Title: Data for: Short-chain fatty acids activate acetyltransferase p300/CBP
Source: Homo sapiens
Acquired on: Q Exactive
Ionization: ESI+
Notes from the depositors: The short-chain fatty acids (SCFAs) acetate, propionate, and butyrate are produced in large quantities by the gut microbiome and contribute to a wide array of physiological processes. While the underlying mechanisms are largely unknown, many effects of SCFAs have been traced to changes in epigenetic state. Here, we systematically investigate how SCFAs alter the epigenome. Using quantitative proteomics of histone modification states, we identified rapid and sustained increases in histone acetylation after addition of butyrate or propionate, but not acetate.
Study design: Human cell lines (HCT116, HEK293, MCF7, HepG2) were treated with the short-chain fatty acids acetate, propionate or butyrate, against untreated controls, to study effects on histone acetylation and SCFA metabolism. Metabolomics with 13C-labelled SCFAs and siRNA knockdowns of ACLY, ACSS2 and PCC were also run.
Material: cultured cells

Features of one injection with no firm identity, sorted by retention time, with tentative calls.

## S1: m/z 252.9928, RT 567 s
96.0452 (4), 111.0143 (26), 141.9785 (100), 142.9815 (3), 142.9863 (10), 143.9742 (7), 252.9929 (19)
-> [M+H]+ of C10H8N2S3; best candidate, uncertain: 2-(pyridin-2-yltrisulfanyl)pyridine, c1ccc(SSSc2ccccn2)nc1. Likely class: Pyridines and derivatives.
Peak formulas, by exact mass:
- 252.9929 C10H9N2S3+ (precursor)
- 141.9785 C5H4NS2+ loss of C5H5NS
- 111.0143 C5H5NS+•
Candidates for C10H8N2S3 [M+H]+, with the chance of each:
- 2-(pyridin-2-yltrisulfanyl)pyridine, c1ccc(SSSc2ccccn2)nc1: 0.52
- 3-(pyridin-3-yltrisulfanyl)pyridine, c1cncc(SSSc2cccnc2)c1: 0.04
- 4-(pyridin-4-yltrisulfanyl)pyridine, c1cc(SSSc2ccncc2)ccn1: 0.03
- none of these: 0.41

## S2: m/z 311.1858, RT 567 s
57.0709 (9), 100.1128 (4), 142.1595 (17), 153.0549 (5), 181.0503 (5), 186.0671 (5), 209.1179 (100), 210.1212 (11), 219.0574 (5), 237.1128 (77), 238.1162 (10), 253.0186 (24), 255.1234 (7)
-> Ion formula probably C17H27O5+. The call may need more than this one scan.
Peak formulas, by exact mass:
- 255.1234 C13H19O5+ loss of C4H8
- 237.1128 C13H17O4+ loss of C4H10O
- 209.1179 C12H17O3+ loss of C5H10O2
- 181.0503 C9H9O4+ loss of C8H18O
- 153.0549 C8H9O3+ loss of C9H18O2
- 57.0709 C4H9+

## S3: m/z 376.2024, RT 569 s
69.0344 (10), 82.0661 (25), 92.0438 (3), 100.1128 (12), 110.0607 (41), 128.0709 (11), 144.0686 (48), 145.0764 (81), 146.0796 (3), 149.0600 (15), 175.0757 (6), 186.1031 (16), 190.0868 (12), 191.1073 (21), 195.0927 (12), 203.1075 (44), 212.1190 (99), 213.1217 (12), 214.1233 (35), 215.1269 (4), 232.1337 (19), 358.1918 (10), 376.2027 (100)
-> Precursor loses H2O to 358.1918. Candidate ion formulas, none certain: C23H26N3O2+ (score 0.78, explains 86%); C15H30N5O4S+ (score 0.08, explains 88%). If right, neutral C23H25N3O2, [M+H]+. If C23H26N3O2+: peaks explained: 358.1918 C23H24N3O+, 232.1337 C14H18NO2+, 214.1233 C14H16NO+, 212.1190 C13H14N3+, 203.1075 C13H15O2+, 195.0927 C13H11N2+, 191.1073 C12H15O2+, 190.0868 C11H12NO2+, 186.1031 C11H12N3+, 175.0757 C11H11O2+, 149.0600 C9H9O2+, 145.0764 C9H9N2+, 128.0709 C6H10NO2+, 110.0607 C6H8NO+, 100.1128 C6H14N+, 82.0661 C5H8N+, 69.0344 C4H5O+.

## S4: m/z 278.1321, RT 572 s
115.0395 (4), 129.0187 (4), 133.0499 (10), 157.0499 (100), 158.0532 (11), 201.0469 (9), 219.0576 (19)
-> [M+H]+ of C12H20O7, probably Triethyl citrate, CCOC(=O)CC(O)(CC(=O)OCC)C(=O)OCC. Likely class: Carboxylic acids and derivatives. What was isolated is the M+1 isotope of that ion.

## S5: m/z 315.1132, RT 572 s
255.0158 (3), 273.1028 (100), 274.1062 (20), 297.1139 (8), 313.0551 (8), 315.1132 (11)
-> Precursor loses C2H2O to 273.1028. Candidate ion formulas, none certain: C20H15N2O2+ (score 0.22, explains 41%).

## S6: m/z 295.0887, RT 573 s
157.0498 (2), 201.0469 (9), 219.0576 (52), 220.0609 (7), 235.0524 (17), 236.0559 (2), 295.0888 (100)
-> [M+H]+ of C18H15O2P, probably O=P(Oc1ccccc1)(c1ccccc1)c1ccccc1. Likely class: Benzene and substituted derivatives.
Peak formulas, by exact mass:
- 295.0888 C18H16O2P+ (precursor)
- 219.0576 C12H12O2P+ loss of C6H4
Candidates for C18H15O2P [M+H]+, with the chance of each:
- O=P(Oc1ccccc1)(c1ccccc1)c1ccccc1: 0.74
- none of these: 0.26

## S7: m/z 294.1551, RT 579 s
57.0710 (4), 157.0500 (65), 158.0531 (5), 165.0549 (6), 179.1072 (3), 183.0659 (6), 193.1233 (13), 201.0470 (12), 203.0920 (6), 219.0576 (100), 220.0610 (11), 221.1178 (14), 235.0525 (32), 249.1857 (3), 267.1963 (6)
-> Ion formula probably C12H24NO7+. Some main peaks are unassigned, so the spectrum may be mixed.

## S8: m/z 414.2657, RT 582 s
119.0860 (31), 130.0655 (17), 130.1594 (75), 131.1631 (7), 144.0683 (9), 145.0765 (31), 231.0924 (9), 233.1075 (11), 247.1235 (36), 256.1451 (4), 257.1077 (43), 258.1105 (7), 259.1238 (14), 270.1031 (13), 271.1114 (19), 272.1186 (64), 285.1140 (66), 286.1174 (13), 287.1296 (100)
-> Small ions: 145.0765 C9H9N2+, 130.1594 C8H20N+, 130.0655 C9H8N+, 119.0860 C9H11+. Often a marker: 130.0655 (indole methylene); isomers are possible.
